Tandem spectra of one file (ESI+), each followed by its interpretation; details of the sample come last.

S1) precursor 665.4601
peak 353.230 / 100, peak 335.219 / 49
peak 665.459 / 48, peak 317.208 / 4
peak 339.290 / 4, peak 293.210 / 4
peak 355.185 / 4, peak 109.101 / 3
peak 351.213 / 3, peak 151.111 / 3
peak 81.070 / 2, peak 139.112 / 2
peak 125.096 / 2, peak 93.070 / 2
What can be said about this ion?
Assigned ions: 353.230 C18H34NaO5+, 339.290 C21H39O3+, 335.219 C18H32NaO4+, 317.208 C18H30NaO3+. C36H66NaO9+; most likely C36H66O9 as [M+Na]+. No structure assigned. Confidence 0.75. Retention 357 s.

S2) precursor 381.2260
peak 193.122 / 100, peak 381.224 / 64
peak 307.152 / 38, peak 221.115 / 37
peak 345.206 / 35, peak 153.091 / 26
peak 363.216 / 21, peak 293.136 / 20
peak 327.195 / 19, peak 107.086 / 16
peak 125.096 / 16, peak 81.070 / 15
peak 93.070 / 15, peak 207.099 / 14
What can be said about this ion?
Neutral losses: H2O to 363.216, 3 H2O to 327.195. By mass alone: 153.091 C9H13O2+, 125.096 C8H13O+, 107.086 C8H11+, 93.070 C7H9+, 81.070 C6H9+. Retention 337 s.

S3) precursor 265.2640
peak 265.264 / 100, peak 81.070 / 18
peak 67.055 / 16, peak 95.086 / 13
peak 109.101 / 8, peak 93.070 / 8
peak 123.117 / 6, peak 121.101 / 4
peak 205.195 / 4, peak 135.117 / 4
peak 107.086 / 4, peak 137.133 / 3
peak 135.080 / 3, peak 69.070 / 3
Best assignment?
Ranked ion formulas (unconfirmed): C17H33N2+ (score 0.53, explains 86%). If C17H33N2+: peaks explained: 81.070 C6H9+, 67.055 C5H7+. Retention 338 s.

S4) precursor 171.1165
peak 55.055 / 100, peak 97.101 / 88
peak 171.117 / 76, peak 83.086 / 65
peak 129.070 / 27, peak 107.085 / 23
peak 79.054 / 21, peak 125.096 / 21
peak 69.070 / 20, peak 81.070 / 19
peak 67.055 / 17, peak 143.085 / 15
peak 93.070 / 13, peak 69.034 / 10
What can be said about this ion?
Fragment formulas: 129.070 C10H9+, 83.086 C6H11+, 55.055 C4H7+. Best ion formula, uncertain: C13H15+. Confidence 0.77. Retention 397 s.

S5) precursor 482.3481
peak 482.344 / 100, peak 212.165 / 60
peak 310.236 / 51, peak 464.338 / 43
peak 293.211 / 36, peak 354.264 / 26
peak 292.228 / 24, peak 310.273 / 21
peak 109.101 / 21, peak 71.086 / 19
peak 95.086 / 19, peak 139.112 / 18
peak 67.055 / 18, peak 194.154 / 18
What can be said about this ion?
Neutral losses: H2O to 464.338. By mass alone: 139.112 C9H15O+, 109.101 C8H13+, 95.086 C7H11+, 71.086 C5H11+, 67.055 C5H7+. Retention 374 s.

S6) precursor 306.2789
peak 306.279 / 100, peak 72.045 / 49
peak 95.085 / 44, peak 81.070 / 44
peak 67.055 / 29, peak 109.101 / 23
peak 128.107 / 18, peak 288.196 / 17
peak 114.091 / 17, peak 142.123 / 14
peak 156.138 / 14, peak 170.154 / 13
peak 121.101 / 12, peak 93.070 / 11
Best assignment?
Fragments: 95.085 C7H11+, 81.070 C6H9+, 72.045 C3H6NO+, 67.055 C5H7+. Likely the lipid FA 18:3 amide of dimethylamine (C20H35NO, [M+H]+). Confidence 0.78. Retention 388 s.

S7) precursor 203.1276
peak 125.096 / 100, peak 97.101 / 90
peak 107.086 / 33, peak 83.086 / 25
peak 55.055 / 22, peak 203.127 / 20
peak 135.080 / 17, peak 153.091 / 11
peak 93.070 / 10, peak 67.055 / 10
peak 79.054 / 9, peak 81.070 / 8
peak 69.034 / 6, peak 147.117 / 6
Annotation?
Peaks explained: 125.096 C8H13O+, 107.086 C8H11+, 97.101 C7H13+. [M+H]+ of C10H18O4; a weak lead is COC(=O)CCCCCCCC(=O)O or something close to it. Confidence 0.52. Retention 386 s.
Possible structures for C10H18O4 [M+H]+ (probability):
- 39% COC(=O)CCCCCCCC(=O)O
- 9% Sebacic acid, O=C(O)CCCCCCCCC(=O)O
- 52% other

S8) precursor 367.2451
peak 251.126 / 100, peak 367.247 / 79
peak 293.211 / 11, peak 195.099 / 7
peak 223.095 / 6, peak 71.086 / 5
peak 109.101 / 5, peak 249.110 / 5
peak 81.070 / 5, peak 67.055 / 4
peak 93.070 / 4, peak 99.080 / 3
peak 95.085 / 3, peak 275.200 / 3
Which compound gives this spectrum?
Ranked ion formulas (unconfirmed): C19H36NaO5+ (score 0.18, explains 91%). By mass alone: 109.101 C8H13+, 71.086 C5H11+. Retention 330 s.

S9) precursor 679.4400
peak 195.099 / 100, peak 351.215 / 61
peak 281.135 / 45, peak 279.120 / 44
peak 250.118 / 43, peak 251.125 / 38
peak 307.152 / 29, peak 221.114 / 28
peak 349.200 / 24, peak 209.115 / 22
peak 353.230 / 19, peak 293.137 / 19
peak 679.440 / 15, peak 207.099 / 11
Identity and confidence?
Ranked ion formulas (unconfirmed): C36H64NaO10+ (score 0.14, explains 100%). Retention 377 s.

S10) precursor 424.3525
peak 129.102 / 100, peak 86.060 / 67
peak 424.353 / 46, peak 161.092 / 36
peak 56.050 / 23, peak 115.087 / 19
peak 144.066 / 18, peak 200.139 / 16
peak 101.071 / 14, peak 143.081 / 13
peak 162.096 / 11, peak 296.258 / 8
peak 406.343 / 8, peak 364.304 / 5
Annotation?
Ranked ion formulas (unconfirmed): C24H46N3O3+ (score 0.83, explains 80%). Top candidate: [M+H]+ of C24H45N3O3. By mass alone: 161.092 C6H13N2O3+, 144.066 C6H10NO3+, 143.081 C6H11N2O2+, 129.102 C6H13N2O+, 115.087 C5H11N2O+, 101.071 C4H9N2O+, 86.060 C4H8NO+, 56.050 C3H6N+. Retention 396 s.

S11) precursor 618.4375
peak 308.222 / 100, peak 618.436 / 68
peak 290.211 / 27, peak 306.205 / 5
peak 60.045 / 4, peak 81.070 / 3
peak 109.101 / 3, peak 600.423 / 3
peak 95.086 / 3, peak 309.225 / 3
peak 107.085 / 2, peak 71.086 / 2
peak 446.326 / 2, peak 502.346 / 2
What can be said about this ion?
Ranked ion formulas (unconfirmed): C36H60NO7+ (score 0.36, explains 86%). Retention 333 s.

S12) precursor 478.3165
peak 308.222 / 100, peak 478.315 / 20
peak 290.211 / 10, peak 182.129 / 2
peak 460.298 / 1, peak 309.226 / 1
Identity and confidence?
Fragment formulas: 308.222 C18H30NO3+, 290.211 C18H28NO2+. Best ion formula, uncertain: C27H44NO6+. Confidence 0.77. Retention 334 s.

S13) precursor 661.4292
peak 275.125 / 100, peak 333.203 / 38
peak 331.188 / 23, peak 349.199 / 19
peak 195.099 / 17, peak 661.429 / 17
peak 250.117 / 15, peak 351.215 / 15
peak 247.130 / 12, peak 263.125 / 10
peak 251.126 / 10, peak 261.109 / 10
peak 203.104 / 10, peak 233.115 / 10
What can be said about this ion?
Ranked ion formulas (unconfirmed): C36H62NaO9+ (score 0.12, explains 93%). Retention 403 s.

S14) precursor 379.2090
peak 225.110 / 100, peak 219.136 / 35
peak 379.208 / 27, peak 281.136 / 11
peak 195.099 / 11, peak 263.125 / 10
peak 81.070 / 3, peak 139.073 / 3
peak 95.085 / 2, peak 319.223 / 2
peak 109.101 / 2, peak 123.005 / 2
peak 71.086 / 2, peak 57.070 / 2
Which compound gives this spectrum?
Best ion formula, uncertain: C19H32NaO6+. This ion alone may not settle the call. Confidence 0.78. Retention 381 s.

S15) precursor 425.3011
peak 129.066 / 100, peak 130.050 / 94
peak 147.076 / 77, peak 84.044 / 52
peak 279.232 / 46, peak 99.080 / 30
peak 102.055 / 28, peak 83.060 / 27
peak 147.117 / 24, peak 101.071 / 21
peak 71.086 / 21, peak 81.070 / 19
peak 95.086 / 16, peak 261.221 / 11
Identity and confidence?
Assigned ions: 147.076 C5H11N2O3+, 130.050 C5H8NO3+, 129.066 C5H9N2O2+, 84.044 C4H6NO+. C23H41N2O5+; most likely C23H40N2O5 as [M+H]+. No structure assigned. Class: Carboxylic acids and derivatives. Confidence 0.88. Retention 333 s.

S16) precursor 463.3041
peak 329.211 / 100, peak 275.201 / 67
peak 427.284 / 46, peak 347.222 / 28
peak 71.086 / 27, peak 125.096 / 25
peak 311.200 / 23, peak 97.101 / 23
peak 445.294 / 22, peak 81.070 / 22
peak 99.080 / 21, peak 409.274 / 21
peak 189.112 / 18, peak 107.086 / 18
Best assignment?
Assigned ions: 427.284 C27H39O4+, 329.211 C21H29O3+, 275.201 C18H27O2+. Best ion formula, uncertain: C27H43O6+. Confidence 0.77. Retention 364 s.

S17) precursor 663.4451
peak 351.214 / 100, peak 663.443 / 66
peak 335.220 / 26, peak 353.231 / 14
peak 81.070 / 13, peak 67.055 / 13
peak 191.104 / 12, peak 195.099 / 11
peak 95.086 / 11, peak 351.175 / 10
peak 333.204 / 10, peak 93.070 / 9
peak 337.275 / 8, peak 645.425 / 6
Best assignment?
Best ion formula, uncertain: C36H64NaO9+. A better scan would help confirm this. Confidence 0.69. Retention 380 s.

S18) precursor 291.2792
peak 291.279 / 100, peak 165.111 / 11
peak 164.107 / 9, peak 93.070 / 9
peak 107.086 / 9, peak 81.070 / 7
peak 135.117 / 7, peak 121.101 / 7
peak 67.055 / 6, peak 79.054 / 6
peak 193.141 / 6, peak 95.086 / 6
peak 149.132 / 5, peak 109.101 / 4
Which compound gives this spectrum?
Composition C19H35N2+; not identified further. This ion alone may not settle the call. Confidence 0.97. Retention 368 s.

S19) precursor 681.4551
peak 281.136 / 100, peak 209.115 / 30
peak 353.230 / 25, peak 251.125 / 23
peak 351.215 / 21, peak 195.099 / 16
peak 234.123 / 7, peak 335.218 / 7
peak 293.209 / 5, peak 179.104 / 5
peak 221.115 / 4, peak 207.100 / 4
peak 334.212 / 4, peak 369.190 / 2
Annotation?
Ranked ion formulas (unconfirmed): C36H66NaO10+ (score 0.10, explains 96%). Retention 368 s.

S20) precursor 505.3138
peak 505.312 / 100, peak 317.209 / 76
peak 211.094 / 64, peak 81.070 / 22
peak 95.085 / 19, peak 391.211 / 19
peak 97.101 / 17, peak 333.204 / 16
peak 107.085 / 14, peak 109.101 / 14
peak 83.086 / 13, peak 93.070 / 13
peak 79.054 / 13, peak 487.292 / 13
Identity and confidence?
Peaks explained: 333.204 C18H30NaO4+, 317.209 C18H30NaO3+, 211.094 C9H16NaO4+, 97.101 C7H13+, 95.085 C7H11+, 81.070 C6H9+. C27H46NaO7+; most likely C27H46O7 as [M+Na]+. No structure assigned. Confidence 0.75. Retention 378 s.

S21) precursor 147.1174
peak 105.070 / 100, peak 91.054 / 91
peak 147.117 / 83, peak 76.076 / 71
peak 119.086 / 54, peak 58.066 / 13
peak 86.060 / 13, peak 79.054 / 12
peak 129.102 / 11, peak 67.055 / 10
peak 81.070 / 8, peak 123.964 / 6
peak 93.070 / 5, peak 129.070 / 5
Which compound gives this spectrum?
Neutral losses: C2H4 to 119.086, C3H6 to 105.070, C4H8 to 91.054, C5H8 to 79.054. By mass alone: 119.086 C9H11+, 105.070 C8H9+, 91.054 C7H7+, 81.070 C6H9+, 79.054 C6H7+, 67.055 C5H7+. Possible markers: 91.054 (benzyl or tropylium). Retention 396 s.

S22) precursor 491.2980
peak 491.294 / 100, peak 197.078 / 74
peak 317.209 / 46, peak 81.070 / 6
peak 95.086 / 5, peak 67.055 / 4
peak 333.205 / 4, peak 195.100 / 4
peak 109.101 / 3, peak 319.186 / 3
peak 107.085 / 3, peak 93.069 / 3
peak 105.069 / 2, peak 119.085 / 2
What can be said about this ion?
By mass alone: 95.086 C7H11+, 81.070 C6H9+, 67.055 C5H7+. Retention 397 s.

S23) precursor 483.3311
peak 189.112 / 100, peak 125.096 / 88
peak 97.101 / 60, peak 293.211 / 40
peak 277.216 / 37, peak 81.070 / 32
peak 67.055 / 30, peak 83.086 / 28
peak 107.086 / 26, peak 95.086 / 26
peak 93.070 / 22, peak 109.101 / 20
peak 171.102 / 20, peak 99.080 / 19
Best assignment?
Best ion formula, uncertain: C27H47O7+. This spectrum alone may not be enough to confirm it. Confidence 0.60. Retention 331 s.

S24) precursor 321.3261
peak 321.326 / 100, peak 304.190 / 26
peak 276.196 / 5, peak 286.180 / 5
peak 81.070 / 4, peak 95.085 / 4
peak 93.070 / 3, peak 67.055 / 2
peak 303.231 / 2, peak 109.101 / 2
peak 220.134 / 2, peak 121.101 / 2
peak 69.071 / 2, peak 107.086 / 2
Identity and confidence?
By mass alone: 109.101 C8H13+, 107.086 C8H11+, 95.085 C7H11+, 93.070 C7H9+, 81.070 C6H9+. Retention 405 s.

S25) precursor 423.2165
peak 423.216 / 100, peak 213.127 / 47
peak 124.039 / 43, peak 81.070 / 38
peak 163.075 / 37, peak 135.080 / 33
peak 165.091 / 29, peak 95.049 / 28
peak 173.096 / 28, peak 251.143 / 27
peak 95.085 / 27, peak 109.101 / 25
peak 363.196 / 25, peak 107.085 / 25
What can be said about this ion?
Assigned ions: 213.127 C15H17O+, 163.075 C10H11O2+, 135.080 C9H11O+, 81.070 C6H9+. Best ion formula, uncertain: C26H31O5+. Confidence 0.89. Retention 395 s.

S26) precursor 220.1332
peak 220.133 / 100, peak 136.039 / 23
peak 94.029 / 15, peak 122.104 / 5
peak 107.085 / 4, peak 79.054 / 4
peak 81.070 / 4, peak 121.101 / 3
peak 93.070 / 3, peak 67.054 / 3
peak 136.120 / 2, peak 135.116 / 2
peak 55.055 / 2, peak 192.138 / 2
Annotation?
Fragments: 136.039 C7H6NO2+, 107.085 C8H11+, 94.029 C5H4NO+, 93.070 C7H9+, 81.070 C6H9+, 79.054 C6H7+. C13H18NO2+; most likely C13H17NO2 as [M+H]+. No structure assigned. Confidence 0.73. Retention 336 s.

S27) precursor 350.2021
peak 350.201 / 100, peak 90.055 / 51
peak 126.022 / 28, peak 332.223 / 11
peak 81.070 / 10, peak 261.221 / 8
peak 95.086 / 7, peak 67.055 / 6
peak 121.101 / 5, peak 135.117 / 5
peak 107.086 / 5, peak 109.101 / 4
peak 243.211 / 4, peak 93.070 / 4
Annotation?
By mass alone: 135.117 C10H15+, 109.101 C8H13+, 107.086 C8H11+, 95.086 C7H11+, 93.070 C7H9+, 90.055 C3H8NO2+, 81.070 C6H9+, 67.055 C5H7+. Retention 354 s.

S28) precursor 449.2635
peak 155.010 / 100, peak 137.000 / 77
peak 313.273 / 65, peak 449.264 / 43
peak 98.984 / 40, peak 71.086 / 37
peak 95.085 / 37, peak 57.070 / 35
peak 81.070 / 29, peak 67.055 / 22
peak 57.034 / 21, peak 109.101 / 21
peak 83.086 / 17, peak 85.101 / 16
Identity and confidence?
Ranked ion formulas (unconfirmed): C20H43NaO7P+ (score 0.11, explains 97%). By mass alone: 109.101 C8H13+, 95.085 C7H11+, 83.086 C6H11+, 81.070 C6H9+, 71.086 C5H11+, 67.055 C5H7+, 57.070 C4H9+, 57.034 C3H5O+. Retention 383 s.

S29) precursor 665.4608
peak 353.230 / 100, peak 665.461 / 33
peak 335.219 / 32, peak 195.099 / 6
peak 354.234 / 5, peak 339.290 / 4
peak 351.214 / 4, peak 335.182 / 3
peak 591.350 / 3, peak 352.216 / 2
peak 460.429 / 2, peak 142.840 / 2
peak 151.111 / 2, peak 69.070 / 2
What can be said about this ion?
Fragments: 353.230 C18H34NaO5+, 335.219 C18H32NaO4+, 195.099 C9H16NaO3+. C36H66NaO9+; most likely C36H66O9 as [M+Na]+. No structure assigned. Confidence 0.74. Retention 379 s.

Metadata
Source given for the study: environmental samples
Instrument: Q Exactive
Study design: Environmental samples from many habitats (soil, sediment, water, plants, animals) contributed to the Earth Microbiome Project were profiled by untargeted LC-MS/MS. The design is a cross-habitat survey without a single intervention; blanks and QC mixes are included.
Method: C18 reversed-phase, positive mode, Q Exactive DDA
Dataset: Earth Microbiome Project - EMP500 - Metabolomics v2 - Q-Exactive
